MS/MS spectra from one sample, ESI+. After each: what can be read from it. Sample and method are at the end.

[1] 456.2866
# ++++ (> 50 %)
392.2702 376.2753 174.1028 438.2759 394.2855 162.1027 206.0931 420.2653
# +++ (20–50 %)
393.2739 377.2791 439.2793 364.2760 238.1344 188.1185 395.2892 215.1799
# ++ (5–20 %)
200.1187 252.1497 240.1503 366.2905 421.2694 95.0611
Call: Losses from the precursor: H2O to 438.2759, 2 H2O to 420.2653, CH2O2 + H2O to 392.2702. Fragment formulas: 392.2702 C25H34N3O+, 376.2753 C25H34N3+, 174.1028 C10H12N3+. Best ion formula, uncertain: C26H38N3O4+. tR 5.3 min.

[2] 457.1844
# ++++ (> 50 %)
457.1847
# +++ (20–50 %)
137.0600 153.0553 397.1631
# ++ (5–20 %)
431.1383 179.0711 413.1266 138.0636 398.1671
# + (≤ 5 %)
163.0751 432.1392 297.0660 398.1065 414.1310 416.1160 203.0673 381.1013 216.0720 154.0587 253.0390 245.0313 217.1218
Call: Losses from the precursor: C2H4O2 to 397.1631. Ion formula C23H30NaO8+; adduct and structure open. This scan alone may not settle the call. tR 5.0 min.

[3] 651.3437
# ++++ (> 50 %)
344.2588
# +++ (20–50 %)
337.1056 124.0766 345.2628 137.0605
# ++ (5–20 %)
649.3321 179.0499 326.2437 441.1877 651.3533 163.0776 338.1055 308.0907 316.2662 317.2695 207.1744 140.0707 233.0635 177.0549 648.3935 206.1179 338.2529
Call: Low-mass fragments fit 124.0766 C7H10NO+. tR 5.4 min.

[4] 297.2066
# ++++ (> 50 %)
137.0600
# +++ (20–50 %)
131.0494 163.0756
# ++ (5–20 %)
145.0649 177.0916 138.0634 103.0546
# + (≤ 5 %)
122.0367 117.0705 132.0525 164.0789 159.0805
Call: Fragments: 163.0756 C10H11O2+, 145.0649 C10H9O+, 131.0494 C9H7O+, 103.0546 C8H7+. Tentatively [6]-Gingerdiol, CCCCCC(O)CC(O)CCc1ccc(O)c(OC)c1 or a related isomer (C17H28O4, [M+H]+). Likely class: Phenols. tR 5.5 min.
Possible structures for C17H28O4 [M+H]+ (probability): [6]-Gingerdiol, CCCCCC(O)CC(O)CCc1ccc(O)c(OC)c1 54%; 1-(4-hydroxy-3-methoxyphenyl)-6-methylnonane-3,5-diol, CCCC(C)C(O)CC(O)CCc1ccc(O)c(OC)c1 6%; 1-(4-hydroxy-3-methoxyphenyl)decane-5,5-diol, CCCCCC(O)(O)CCCCc1ccc(O)c(OC)c1 4%; not listed 36%

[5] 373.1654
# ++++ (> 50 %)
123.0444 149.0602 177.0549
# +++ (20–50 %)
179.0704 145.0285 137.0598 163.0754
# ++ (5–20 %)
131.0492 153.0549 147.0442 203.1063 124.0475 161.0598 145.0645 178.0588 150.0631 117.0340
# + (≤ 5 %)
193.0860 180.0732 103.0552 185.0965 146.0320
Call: Fragments: 149.0602 C9H9O2+, 123.0444 C7H7O2+. C21H25O6+; most likely C21H24O6 as [M+H]+. No structure assigned. tR 5.1 min.

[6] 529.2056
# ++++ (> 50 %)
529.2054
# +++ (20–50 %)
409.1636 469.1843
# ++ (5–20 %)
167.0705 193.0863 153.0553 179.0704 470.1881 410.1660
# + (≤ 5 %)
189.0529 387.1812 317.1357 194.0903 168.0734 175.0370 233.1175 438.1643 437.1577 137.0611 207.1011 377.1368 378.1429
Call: Losses from the precursor: C2H4O2 to 469.1843. Tentatively COc1cc(CCC(CC(CCc2cc(OC)c(O)c(OC)c2)OC(C)=O)OC(C)=O)cc(O)c1O or a related isomer (C26H34O10, [M+Na]+). tR 5.4 min.
Possible structures for C26H34O10 [M+Na]+ (probability): COc1cc(CCC(CC(CCc2cc(OC)c(O)c(OC)c2)OC(C)=O)OC(C)=O)cc(O)c1O 40%; not listed 60%

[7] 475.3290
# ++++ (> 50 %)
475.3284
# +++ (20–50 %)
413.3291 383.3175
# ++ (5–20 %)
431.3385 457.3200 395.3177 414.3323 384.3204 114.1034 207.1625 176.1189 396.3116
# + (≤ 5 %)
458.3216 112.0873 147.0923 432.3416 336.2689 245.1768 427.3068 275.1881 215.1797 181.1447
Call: Losses from the precursor: CO2 to 431.3385. Low-mass fragments fit 147.0923 C9H11N2+, 112.0873 C5H10N3+. Formula candidates: C26H43N4O4+ (score 0.56, explains 82%). If right, neutral C26H42N4O4, [M+H]+. tR 5.3 min.

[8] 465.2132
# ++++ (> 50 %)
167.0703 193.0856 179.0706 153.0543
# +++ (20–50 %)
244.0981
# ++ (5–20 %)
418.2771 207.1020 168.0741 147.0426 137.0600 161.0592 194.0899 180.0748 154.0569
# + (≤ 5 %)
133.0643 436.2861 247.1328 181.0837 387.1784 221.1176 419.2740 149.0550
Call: Best ion formula, uncertain: C24H33O9+. This ion alone may not settle the call. tR 4.9 min.

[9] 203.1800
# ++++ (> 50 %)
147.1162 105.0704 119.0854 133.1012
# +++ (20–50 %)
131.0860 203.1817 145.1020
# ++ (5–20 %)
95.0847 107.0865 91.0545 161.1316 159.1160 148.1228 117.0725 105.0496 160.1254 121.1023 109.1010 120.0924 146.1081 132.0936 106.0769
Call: Losses from the precursor: C4H8 to 147.1162. Ion formula C15H23+; adduct and structure open. tR 5.4 min.

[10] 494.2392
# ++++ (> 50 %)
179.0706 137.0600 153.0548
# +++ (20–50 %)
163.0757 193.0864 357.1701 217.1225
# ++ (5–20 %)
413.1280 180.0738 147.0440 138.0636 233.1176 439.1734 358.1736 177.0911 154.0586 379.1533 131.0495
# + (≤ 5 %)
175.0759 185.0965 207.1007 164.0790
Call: Tentatively COc1cc(CCC(CC(CCc2cc(O)c(O)c(OC)c2)OC(C)=O)OC(C)=O)ccc1O or a related isomer (C25H32O9, [M+NH4]+). Likely class: Diarylheptanoids. tR 5.6 min.
Possible structures for C25H32O9 [M+NH4]+ (probability): COc1cc(CCC(CC(CCc2cc(O)c(O)c(OC)c2)OC(C)=O)OC(C)=O)ccc1O 39%; not listed 61%

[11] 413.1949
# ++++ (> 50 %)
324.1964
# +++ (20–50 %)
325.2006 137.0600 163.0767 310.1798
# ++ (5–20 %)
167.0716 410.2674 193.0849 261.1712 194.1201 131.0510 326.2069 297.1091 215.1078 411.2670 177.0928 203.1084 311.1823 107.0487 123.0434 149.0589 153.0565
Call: Best ion formula, uncertain: C22H30NaO6+. tR 5.4 min.

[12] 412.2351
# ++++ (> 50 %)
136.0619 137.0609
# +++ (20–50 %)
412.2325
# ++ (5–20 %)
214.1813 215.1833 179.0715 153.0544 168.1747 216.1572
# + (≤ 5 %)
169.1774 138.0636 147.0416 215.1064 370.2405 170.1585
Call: [M+H]+ of C22H29N5O3; best candidate, uncertain: CCCCCC(CC(=O)CCc1ccc(O)c(OC)c1)n1cnc2c(N)ncnc21. Likely class: Imidazopyrimidines. tR 5.0 min.
Possible structures for C22H29N5O3 [M+H]+ (probability): CCCCCC(CC(=O)CCc1ccc(O)c(OC)c1)n1cnc2c(N)ncnc21 63%; not listed 37%

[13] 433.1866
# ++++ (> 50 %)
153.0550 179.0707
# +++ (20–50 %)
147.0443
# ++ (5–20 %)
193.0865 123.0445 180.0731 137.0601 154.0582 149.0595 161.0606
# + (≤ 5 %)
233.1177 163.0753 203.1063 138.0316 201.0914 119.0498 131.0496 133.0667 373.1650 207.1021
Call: Fragment formulas: 193.0865 C11H13O3+, 179.0707 C10H11O3+, 153.0550 C8H9O3+, 149.0595 C9H9O2+, 147.0443 C9H7O2+, 123.0445 C7H7O2+. C23H29O8+; most likely C23H28O8 as [M+H]+. No structure assigned. Likely class: Diarylheptanoids. tR 5.1 min.

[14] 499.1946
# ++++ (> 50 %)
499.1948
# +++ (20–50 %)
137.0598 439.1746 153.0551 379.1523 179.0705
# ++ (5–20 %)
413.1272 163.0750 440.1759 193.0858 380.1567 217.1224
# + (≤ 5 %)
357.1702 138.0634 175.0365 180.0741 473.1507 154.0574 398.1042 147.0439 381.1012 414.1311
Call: Losses from the precursor: C2H4O2 to 439.1746. [M+Na]+ of C25H32O9; best candidate, uncertain: COc1cc(CCC(CC(CCc2cc(O)c(O)c(OC)c2)OC(C)=O)OC(C)=O)ccc1O. Likely class: Diarylheptanoids. tR 5.5 min.
Possible structures for C25H32O9 [M+Na]+ (probability): COc1cc(CCC(CC(CCc2cc(O)c(O)c(OC)c2)OC(C)=O)OC(C)=O)ccc1O 55%; not listed 45%

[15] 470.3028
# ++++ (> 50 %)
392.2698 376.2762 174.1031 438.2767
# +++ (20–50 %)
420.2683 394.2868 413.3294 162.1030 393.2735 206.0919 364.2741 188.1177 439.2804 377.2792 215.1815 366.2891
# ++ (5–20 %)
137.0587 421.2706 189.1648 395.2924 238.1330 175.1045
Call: Losses from the precursor: CH4O to 438.2767. Low-mass fragments fit 174.1031 C10H12N3+, 162.1030 C9H12N3+. tR 5.7 min.

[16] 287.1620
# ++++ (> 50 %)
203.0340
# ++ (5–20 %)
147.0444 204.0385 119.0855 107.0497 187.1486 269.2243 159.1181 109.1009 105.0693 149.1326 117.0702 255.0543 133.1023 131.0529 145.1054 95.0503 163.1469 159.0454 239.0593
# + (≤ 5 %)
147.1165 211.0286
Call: Low-mass fragments fit 149.1326 C11H17+, 119.0855 C9H11+, 117.0702 C9H9+, 109.1009 C8H13+, 107.0497 C7H7O+. tR 5.7 min.

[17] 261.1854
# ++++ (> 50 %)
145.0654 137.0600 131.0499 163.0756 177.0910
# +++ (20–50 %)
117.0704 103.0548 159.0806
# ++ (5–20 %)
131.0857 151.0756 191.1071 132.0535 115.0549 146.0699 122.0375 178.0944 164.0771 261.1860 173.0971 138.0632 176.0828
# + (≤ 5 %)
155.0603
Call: Fragment formulas: 163.0756 C10H11O2+, 145.0654 C10H9O+, 131.0499 C9H7O+. Tentatively Paradol, CCCCCCCC(=O)CCc1ccc(O)c(OC)c1 or a related isomer (C17H26O3, [M+H-H2O]+). Likely class: Phenols. tR 5.5 min.
Possible structures for C17H26O3 [M+H-H2O]+ (probability): Paradol, CCCCCCCC(=O)CCc1ccc(O)c(OC)c1 39%; not listed 61%

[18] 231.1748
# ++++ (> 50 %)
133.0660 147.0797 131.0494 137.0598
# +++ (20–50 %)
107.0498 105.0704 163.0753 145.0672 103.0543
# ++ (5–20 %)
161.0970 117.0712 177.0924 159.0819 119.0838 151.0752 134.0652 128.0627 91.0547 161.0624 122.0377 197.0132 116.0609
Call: Best ion formula, uncertain: C16H23O+. This spectrum alone may not be enough to confirm it. tR 5.4 min.

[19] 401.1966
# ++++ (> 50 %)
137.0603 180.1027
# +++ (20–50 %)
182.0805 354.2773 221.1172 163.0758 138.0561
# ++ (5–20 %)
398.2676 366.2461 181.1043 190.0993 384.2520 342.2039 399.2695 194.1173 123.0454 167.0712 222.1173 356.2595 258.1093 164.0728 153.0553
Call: Peaks explained: 221.1172 C13H17O3+, 163.0758 C10H11O2+. Best ion formula, uncertain: C23H29O6+. Much of the strong signal is not assigned to this ion. tR 5.3 min.

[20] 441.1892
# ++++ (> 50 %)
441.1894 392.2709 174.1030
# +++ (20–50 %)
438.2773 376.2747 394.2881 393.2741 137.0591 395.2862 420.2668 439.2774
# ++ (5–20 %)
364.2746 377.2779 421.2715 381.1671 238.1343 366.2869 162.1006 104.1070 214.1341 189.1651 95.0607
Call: Losses from the precursor: C2H4O2 to 381.1671. Best ion formula, uncertain: C23H30NaO7+. This scan alone may not settle the call. Much of the strong signal is not assigned to this ion. tR 5.3 min.

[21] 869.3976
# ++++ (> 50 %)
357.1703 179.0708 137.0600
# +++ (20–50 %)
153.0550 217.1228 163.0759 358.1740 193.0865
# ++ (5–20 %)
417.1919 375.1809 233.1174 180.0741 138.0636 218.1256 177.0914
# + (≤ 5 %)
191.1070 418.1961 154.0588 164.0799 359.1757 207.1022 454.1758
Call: Best ion formula, uncertain: C46H61O16+. tR 5.0 min.

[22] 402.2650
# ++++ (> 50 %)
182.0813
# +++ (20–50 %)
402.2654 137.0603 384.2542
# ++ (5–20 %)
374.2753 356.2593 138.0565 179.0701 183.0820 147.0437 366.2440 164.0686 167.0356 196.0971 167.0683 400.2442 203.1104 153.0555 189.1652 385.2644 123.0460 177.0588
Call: Losses from the precursor: H2O to 384.2542, 2 H2O to 366.2440, CH2O2 to 356.2593. C24H36NO4+; most likely C24H35NO4 as [M+H]+. No structure assigned. tR 4.9 min.

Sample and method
Source given for the study: food metagenome
MS platform: maXis
Preparation in this study: Standard ethanol extraction; C18 reversed-phase UHPLC; Bruker maXis Impact Q-TOF, positive polarity LC-MS/MS.
Method: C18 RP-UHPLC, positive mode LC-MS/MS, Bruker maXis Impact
Material: raw ginger
Extract: ethanol
Dataset: GFOP - Food - Plate2 fruit vegetable
